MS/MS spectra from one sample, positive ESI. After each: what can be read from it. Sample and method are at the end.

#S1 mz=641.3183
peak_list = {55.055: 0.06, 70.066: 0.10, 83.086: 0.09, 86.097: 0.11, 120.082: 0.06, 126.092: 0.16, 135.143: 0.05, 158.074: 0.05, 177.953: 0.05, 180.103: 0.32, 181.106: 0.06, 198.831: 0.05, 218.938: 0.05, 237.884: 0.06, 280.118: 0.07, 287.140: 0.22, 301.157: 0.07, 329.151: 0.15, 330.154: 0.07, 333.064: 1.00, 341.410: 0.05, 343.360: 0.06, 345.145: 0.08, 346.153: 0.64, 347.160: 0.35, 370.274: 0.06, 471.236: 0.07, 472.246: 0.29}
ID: Low-mass fragments fit 126.092 C7H12NO+, 120.082 C8H10N+, 86.097 C5H12N+, 83.086 C6H11+, 70.066 C4H8N+, 55.055 C4H7+. Retention 204 s.

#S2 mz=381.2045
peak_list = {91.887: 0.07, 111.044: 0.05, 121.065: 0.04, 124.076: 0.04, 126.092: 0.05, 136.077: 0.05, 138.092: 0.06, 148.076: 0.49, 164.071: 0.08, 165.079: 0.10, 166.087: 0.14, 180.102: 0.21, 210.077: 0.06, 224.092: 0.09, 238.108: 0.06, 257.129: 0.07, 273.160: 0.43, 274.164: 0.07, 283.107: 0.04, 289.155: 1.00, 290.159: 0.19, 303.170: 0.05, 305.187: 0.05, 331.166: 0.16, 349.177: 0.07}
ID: Likely metal adduct ion. Estimated probability 0.58. Retention 206 s.

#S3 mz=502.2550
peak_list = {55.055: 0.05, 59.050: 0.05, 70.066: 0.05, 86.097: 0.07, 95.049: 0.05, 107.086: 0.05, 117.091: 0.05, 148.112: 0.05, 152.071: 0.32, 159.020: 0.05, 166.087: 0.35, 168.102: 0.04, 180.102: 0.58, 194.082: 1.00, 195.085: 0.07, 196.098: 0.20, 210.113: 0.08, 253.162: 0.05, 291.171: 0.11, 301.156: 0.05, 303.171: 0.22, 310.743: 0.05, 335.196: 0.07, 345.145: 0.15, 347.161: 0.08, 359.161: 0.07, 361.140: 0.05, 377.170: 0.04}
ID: Best ion formula, uncertain: C26H36N3O7+. This ion alone may not settle the call. Estimated probability 0.59. Retention 206 s.
Peaks:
  361.140: C18H21N2O6+
  359.161: C19H23N2O5+
  347.161: C18H23N2O5+
  345.145: C18H21N2O5+
  303.171: C17H23N2O3+
  301.156: C17H21N2O3+
  291.171: C16H23N2O3+
  210.113: C11H16NO3+
  196.098: C10H14NO3+
  194.082: C10H12NO3+
  180.102: C10H14NO2+
  168.102: C9H14NO2+
  166.087: C9H12NO2+
  152.071: C8H10NO2+
  148.112: C10H14N+
  117.091: C6H13O2+
  107.086: C8H11+
  95.049: C6H7O+
  86.097: C5H12N+
  70.066: C4H8N+
  59.050: C3H7O+
  55.055: C4H7+

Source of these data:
Source: Homo sapiens
Instrument: Q Exactive
Run details: method: Q Exactive, C18 reverse phase, positive mode; extract: methanol-water (1:1); material form: aqueous; material: feces; treatment: omnivore diet
Dataset: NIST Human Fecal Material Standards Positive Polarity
